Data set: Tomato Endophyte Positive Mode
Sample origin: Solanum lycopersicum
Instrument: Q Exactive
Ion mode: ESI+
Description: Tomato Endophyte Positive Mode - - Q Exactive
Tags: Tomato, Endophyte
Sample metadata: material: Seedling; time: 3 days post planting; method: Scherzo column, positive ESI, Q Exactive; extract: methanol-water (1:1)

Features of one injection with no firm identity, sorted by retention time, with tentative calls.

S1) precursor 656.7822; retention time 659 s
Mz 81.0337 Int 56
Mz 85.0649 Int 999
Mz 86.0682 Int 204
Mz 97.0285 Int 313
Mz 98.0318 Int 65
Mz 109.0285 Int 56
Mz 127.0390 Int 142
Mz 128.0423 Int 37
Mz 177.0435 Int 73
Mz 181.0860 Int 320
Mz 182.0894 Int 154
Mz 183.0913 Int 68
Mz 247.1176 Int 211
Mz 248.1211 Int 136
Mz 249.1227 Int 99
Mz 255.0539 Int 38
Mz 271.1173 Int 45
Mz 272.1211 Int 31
By mass alone: 127.0390 C6H7O3+, 109.0285 C6H5O2+, 97.0285 C5H5O2+, 85.0649 C5H9O+, 81.0337 C5H5O+.

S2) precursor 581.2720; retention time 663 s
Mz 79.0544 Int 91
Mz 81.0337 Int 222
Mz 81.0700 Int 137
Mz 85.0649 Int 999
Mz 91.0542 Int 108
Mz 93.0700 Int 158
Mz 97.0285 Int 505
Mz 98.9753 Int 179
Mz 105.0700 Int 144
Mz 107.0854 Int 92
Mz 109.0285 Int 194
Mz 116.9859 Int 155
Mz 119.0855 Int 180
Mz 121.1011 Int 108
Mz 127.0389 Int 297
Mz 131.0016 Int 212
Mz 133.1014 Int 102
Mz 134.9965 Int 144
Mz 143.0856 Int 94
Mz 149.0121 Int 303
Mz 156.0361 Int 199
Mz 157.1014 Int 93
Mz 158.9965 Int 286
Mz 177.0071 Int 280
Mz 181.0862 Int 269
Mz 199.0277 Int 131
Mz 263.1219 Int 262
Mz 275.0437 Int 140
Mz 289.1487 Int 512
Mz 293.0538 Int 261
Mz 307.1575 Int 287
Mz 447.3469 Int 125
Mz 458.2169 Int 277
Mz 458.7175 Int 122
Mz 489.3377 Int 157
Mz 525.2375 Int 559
By mass alone: 157.1014 C12H13+, 143.0856 C11H11+, 133.1014 C10H13+, 127.0389 C6H7O3+, 121.1011 C9H13+, 119.0855 C9H11+, 109.0285 C6H5O2+, 107.0854 C8H11+, 105.0700 C8H9+, 97.0285 C5H5O2+, 93.0700 C7H9+, 91.0542 C7H7+, 85.0649 C5H9O+, 81.0700 C6H9+, 81.0337 C5H5O+, 79.0544 C6H7+.

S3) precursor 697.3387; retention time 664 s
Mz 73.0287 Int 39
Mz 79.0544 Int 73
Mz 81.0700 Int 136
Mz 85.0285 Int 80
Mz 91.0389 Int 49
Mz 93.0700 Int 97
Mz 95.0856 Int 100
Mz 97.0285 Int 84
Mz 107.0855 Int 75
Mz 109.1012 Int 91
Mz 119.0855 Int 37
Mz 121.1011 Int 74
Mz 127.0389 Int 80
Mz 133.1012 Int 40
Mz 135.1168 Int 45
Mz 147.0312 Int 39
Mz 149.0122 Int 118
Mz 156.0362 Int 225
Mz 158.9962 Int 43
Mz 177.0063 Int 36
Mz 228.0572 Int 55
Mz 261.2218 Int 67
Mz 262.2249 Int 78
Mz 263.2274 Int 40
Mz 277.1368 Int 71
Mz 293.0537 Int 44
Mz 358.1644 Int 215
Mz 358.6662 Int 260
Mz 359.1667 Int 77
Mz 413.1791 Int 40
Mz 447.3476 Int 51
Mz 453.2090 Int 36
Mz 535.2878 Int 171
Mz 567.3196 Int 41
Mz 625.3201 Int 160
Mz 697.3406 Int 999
Mass differences fit C6H10O5 to 535.2878. By mass alone: 135.1168 C10H15+, 133.1012 C10H13+, 127.0389 C6H7O3+, 121.1011 C9H13+, 119.0855 C9H11+, 109.1012 C8H13+, 107.0855 C8H11+, 97.0285 C5H5O2+, 95.0856 C7H11+, 93.0700 C7H9+, 91.0389 C3H7O3+, 85.0285 C4H5O2+, 81.0700 C6H9+, 79.0544 C6H7+, 73.0287 C3H5O2+.

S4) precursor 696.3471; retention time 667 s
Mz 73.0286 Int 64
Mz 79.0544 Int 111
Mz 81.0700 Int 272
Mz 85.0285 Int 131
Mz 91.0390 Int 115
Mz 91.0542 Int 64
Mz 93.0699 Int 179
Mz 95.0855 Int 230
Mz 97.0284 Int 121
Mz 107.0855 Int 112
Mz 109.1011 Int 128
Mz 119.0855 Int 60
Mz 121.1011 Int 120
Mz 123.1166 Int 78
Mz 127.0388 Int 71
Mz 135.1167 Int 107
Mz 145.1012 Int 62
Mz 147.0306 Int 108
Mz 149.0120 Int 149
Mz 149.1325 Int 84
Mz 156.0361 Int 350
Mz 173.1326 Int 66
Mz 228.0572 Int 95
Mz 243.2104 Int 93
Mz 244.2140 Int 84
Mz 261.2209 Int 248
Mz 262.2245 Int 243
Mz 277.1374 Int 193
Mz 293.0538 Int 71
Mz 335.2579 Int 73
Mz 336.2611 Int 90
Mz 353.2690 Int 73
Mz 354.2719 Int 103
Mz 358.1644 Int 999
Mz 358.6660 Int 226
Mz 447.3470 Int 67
By mass alone: 173.1326 C13H17+, 149.1325 C11H17+, 145.1012 C11H13+, 135.1167 C10H15+, 127.0388 C6H7O3+, 123.1166 C9H15+, 121.1011 C9H13+, 119.0855 C9H11+, 109.1011 C8H13+, 107.0855 C8H11+, 97.0284 C5H5O2+, 95.0855 C7H11+, 93.0699 C7H9+, 91.0542 C7H7+, 91.0390 C3H7O3+, 85.0285 C4H5O2+, 81.0700 C6H9+, 79.0544 C6H7+, 73.0286 C3H5O2+.

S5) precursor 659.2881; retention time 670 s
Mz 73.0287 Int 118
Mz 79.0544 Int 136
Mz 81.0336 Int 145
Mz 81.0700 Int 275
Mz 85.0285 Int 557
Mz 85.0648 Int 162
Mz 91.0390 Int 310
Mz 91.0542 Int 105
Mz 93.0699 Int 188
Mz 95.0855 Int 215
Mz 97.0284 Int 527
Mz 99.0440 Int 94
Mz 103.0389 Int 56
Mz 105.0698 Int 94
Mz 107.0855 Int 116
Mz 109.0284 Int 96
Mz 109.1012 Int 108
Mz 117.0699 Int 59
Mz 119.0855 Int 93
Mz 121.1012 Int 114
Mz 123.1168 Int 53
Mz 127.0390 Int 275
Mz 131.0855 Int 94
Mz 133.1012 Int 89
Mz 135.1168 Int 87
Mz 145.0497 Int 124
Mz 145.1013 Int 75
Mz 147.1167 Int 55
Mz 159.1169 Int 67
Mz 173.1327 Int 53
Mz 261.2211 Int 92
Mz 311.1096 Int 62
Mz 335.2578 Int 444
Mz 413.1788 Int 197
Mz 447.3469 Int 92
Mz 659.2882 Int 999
C29H48NaO15+; most likely C29H48O15 as [M+Na]+. No structure assigned. Confidence 0.88.
Peaks:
659.2882 precursor
335.2578 C21H35O3+
311.1096 C13H20NaO7+
261.2211 C18H29O+
173.1327 C13H17+
159.1169 C12H15+
147.1167 C11H15+
145.1013 C11H13+
145.0497 C6H9O4+
135.1168 C10H15+
133.1012 C10H13+
131.0855 C10H11+
127.0390 C6H7O3+
123.1168 C9H15+
121.1012 C9H13+
119.0855 C9H11+
117.0699 C9H9+
109.1012 C8H13+
109.0284 C6H5O2+
107.0855 C8H11+
105.0698 C8H9+
103.0389 C4H7O3+
99.0440 C5H7O2+
97.0284 C5H5O2+
95.0855 C7H11+
93.0699 C7H9+
91.0542 C7H7+
91.0390 C3H7O3+
85.0648 C5H9O+
85.0285 C4H5O2+
81.0700 C6H9+
81.0336 C5H5O+
79.0544 C6H7+
73.0287 C3H5O2+

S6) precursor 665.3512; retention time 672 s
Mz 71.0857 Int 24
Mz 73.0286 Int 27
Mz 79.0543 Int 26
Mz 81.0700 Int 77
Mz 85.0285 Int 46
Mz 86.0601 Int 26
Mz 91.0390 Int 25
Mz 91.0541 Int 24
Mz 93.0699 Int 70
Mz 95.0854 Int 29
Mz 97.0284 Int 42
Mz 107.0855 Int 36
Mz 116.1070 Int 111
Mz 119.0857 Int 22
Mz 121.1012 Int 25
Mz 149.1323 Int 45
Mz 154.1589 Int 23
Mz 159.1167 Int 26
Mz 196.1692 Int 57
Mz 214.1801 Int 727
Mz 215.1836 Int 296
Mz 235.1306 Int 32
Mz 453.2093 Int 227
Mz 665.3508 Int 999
By mass alone: 149.1323 C11H17+, 116.1070 C6H14NO+, 97.0284 C5H5O2+, 93.0699 C7H9+, 85.0285 C4H5O2+, 81.0700 C6H9+.

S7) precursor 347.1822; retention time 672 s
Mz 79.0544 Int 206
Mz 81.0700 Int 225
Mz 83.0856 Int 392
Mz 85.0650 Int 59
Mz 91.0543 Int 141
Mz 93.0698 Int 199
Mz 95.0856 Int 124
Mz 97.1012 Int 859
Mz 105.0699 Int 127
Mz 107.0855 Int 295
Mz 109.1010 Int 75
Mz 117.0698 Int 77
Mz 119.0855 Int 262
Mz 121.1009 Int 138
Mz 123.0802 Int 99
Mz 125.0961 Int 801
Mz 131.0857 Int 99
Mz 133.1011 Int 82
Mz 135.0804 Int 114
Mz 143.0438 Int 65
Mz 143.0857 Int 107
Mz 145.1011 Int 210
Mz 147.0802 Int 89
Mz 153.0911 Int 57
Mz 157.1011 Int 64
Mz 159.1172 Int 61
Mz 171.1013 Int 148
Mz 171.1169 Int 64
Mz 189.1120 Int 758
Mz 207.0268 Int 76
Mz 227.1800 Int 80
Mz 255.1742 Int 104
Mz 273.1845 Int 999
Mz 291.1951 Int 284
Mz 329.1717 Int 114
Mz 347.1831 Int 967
Best ion formula, uncertain: C18H28NaO5+. This ion alone may not settle the call. Confidence 0.75.
Peaks:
347.1831 precursor
329.1717 C18H26NaO4+
273.1845 C18H25O2+
255.1742 C18H23O+
227.1800 C17H23+
207.0268 C8H8NaO5+
189.1120 C9H17O4+
171.1169 C13H15+
171.1013 C9H15O3+
159.1172 C12H15+
157.1011 C12H13+
153.0911 C9H13O2+
147.0802 C10H11O+
145.1011 C11H13+
143.0857 C11H11+
135.0804 C9H11O+
133.1011 C10H13+
131.0857 C10H11+
125.0961 C8H13O+
123.0802 C8H11O+
121.1009 C9H13+
119.0855 C9H11+
117.0698 C9H9+
109.1010 C8H13+
107.0855 C8H11+
105.0699 C8H9+
97.1012 C7H13+
95.0856 C7H11+
93.0698 C7H9+
91.0543 C7H7+
85.0650 C5H9O+
83.0856 C6H11+
81.0700 C6H9+
79.0544 C6H7+

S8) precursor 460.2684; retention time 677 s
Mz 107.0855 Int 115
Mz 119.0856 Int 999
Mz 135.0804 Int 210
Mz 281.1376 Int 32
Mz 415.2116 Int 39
Best ion formula, uncertain: C26H38NO6+. This ion alone may not settle the call. Confidence 0.60.
Peaks:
135.0804 C9H11O+
119.0856 C9H11+
107.0855 C8H11+

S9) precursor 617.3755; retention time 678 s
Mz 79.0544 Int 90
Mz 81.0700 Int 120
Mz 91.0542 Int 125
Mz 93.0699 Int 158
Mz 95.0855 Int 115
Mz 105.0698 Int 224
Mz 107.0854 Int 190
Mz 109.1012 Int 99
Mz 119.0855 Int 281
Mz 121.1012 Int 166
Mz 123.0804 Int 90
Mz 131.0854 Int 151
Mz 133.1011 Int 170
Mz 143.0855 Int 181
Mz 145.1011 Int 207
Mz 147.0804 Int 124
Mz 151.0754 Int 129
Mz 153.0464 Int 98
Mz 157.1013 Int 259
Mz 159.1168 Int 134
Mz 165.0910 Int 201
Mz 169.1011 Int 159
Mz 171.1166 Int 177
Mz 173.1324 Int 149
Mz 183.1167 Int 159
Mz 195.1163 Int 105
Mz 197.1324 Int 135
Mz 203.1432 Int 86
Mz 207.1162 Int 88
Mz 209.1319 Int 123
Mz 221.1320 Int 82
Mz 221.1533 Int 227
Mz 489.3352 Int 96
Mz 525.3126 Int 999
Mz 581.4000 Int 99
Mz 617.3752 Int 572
Formula candidates: C39H54O4P+, score 0.18; C29H53N4O10+, score 0.13. By mass alone: 173.1324 C13H17+, 171.1166 C13H15+, 169.1011 C13H13+, 159.1168 C12H15+, 157.1013 C12H13+, 145.1011 C11H13+, 143.0855 C11H11+, 133.1011 C10H13+, 131.0854 C10H11+, 123.0804 C8H11O+, 121.1012 C9H13+, 119.0855 C9H11+, 109.1012 C8H13+, 107.0854 C8H11+, 105.0698 C8H9+, 95.0855 C7H11+, 93.0699 C7H9+, 91.0542 C7H7+, 81.0700 C6H9+, 79.0544 C6H7+.

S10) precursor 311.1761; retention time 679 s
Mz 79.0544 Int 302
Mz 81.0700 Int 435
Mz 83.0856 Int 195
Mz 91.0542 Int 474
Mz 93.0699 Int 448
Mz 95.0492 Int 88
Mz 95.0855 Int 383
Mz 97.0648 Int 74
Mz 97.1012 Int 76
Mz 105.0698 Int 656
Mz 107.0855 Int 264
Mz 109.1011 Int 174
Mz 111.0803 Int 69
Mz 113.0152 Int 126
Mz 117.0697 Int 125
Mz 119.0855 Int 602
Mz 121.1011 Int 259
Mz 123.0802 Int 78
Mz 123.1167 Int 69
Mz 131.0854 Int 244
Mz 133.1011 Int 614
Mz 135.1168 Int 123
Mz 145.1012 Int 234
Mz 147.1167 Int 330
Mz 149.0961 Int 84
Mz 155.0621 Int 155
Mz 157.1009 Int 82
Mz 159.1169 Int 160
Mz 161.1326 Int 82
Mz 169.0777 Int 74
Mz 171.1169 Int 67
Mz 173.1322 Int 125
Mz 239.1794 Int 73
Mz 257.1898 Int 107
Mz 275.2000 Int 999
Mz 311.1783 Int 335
Best ion formula, uncertain: C18H28ClO2+. Confidence 0.50.
Peaks:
311.1783 precursor
275.2000 C18H27O2+
257.1898 C18H25O+
239.1794 C18H23+
173.1322 C13H17+
171.1169 C13H15+
169.0777 C10H14Cl+
161.1326 C12H17+
159.1169 C12H15+
157.1009 C12H13+
155.0621 C9H12Cl+
149.0961 C10H13O+
147.1167 C11H15+
145.1012 C11H13+
135.1168 C10H15+
133.1011 C10H13+
131.0854 C10H11+
123.1167 C9H15+
123.0802 C8H11O+
121.1011 C9H13+
119.0855 C9H11+
117.0697 C9H9+
113.0152 C6H6Cl+
111.0803 C7H11O+
109.1011 C8H13+
107.0855 C8H11+
105.0698 C8H9+
97.1012 C7H13+
97.0648 C6H9O+
95.0855 C7H11+
95.0492 C6H7O+
93.0699 C7H9+
91.0542 C7H7+
83.0856 C6H11+
81.0700 C6H9+
79.0544 C6H7+

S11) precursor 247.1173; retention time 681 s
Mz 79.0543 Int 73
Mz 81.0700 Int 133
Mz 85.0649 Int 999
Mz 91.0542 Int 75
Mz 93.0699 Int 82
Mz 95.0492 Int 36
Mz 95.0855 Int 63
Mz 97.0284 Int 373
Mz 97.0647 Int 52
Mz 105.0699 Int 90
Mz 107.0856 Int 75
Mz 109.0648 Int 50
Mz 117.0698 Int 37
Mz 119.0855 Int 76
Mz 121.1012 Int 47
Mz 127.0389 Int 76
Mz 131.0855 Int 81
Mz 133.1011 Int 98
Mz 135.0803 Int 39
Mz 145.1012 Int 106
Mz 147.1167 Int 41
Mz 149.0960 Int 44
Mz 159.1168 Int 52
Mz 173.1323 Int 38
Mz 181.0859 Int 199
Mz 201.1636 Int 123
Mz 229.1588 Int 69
Best ion formula, uncertain: C11H19O6+. May be an in-source fragment. Confidence 0.55.
Peaks:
181.0859 C10H13O3+
149.0960 C10H13O+
133.1011 C10H13+
131.0855 C10H11+
127.0389 C6H7O3+
121.1012 C9H13+
119.0855 C9H11+
109.0648 C7H9O+
107.0856 C8H11+
105.0699 C8H9+
97.0647 C6H9O+
97.0284 C5H5O2+
95.0855 C7H11+
93.0699 C7H9+
91.0542 C7H7+
85.0649 C5H9O+
81.0700 C6H9+
79.0543 C6H7+

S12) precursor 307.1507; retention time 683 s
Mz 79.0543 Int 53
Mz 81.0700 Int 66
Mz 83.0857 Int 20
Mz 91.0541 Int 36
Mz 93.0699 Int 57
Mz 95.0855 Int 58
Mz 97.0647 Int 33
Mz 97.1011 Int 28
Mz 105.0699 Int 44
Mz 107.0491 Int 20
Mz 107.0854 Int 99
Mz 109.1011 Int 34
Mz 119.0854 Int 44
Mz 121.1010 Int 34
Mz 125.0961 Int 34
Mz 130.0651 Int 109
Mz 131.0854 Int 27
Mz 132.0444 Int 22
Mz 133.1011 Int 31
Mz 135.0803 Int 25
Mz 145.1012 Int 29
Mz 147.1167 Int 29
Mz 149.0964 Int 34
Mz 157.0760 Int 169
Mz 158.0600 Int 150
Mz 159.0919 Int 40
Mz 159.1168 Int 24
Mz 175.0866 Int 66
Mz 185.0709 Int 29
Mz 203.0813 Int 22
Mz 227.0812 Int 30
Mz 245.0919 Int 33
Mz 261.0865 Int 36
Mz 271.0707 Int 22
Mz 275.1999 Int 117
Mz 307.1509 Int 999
Best ion formula, uncertain: C15H24NaO5+. This ion alone may not settle the call. Confidence 0.81.
Peaks:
307.1509 precursor
159.1168 C12H15+
149.0964 C10H13O+
147.1167 C11H15+
145.1012 C11H13+
135.0803 C9H11O+
133.1011 C10H13+
131.0854 C10H11+
125.0961 C8H13O+
121.1010 C9H13+
119.0854 C9H11+
109.1011 C8H13+
107.0854 C8H11+
107.0491 C7H7O+
105.0699 C8H9+
97.1011 C7H13+
97.0647 C6H9O+
95.0855 C7H11+
93.0699 C7H9+
91.0541 C7H7+
83.0857 C6H11+
81.0700 C6H9+
79.0543 C6H7+

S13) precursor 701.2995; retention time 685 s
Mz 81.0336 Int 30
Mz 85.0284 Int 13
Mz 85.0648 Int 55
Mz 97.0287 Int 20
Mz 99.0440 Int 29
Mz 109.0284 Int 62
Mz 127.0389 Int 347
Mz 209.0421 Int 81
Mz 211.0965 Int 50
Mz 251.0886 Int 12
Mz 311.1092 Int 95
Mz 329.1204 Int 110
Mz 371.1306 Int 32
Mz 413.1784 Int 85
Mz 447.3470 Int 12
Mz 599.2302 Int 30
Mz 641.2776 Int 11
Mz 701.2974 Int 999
C31H50NaO16+; most likely C31H50O16 as [M+Na]+. No structure assigned. Confidence 0.88.
Peaks:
701.2974 precursor
599.2302 C26H40NaO14+
413.1784 C18H30NaO9+
371.1306 C15H24NaO9+
329.1204 C13H22NaO8+
311.1092 C13H20NaO7+
211.0965 C11H15O4+
209.0421 C8H10NaO5+
127.0389 C6H7O3+
109.0284 C6H5O2+
99.0440 C5H7O2+
97.0287 C5H5O2+
85.0648 C5H9O+
81.0336 C5H5O+

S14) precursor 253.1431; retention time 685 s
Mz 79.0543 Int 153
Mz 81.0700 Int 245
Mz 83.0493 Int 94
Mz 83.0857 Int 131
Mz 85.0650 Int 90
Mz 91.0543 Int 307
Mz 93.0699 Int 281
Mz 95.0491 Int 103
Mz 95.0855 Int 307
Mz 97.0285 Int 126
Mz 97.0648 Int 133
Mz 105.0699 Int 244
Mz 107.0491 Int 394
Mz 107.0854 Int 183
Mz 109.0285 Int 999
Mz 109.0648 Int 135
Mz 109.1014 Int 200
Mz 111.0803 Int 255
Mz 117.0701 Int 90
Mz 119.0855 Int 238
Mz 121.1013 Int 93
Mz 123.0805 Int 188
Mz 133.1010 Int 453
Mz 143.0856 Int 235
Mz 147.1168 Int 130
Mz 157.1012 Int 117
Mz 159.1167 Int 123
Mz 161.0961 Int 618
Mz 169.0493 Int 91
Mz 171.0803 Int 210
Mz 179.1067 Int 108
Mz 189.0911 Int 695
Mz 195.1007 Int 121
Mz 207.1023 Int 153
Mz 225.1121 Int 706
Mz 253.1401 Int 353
C14H21O4+; most likely C14H20O4 as [M+H]+. No structure assigned. Confidence 0.78.
Ranked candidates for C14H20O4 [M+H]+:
ethyl 7-(3,5-dioxocyclopenten-1-yl)heptanoate, CCOC(=O)CCCCCCC1=CC(=O)CC1=O (0.08)
CCOC(=O)CCCCCCC1C(=O)C=CC1=O (in silico) (0.08)
other (0.84)
Peaks:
225.1121 C12H17O4+
207.1023 C12H15O3+
195.1007 C11H15O3+
189.0911 C12H13O2+
179.1067 C11H15O2+
171.0803 C12H11O+
169.0493 C8H9O4+
161.0961 C11H13O+
159.1167 C12H15+
157.1012 C12H13+
147.1168 C11H15+
143.0856 C11H11+
133.1010 C10H13+
123.0805 C8H11O+
121.1013 C9H13+
119.0855 C9H11+
117.0701 C9H9+
111.0803 C7H11O+
109.1014 C8H13+
109.0648 C7H9O+
109.0285 C6H5O2+
107.0854 C8H11+
107.0491 C7H7O+
105.0699 C8H9+
97.0648 C6H9O+
97.0285 C5H5O2+
95.0855 C7H11+
95.0491 C6H7O+
93.0699 C7H9+
91.0543 C7H7+
85.0650 C5H9O+
83.0857 C6H11+
83.0493 C5H7O+
81.0700 C6H9+
79.0543 C6H7+

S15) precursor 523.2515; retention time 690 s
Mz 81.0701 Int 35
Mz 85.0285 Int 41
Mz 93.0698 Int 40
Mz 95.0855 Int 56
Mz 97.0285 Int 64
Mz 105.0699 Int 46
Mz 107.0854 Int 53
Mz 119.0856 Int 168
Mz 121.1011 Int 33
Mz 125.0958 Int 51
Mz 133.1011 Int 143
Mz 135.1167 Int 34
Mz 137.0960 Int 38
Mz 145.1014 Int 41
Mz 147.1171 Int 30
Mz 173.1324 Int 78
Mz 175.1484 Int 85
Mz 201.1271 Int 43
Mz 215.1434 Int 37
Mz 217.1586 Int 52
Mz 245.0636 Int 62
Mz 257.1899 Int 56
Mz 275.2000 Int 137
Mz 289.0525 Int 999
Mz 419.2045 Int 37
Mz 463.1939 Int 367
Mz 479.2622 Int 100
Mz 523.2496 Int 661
Formula candidates: C25H40NaO10+, score 0.31. By mass alone: 173.1324 C13H17+, 133.1011 C10H13+, 125.0958 C8H13O+, 119.0856 C9H11+, 107.0854 C8H11+, 97.0285 C5H5O2+, 95.0855 C7H11+.
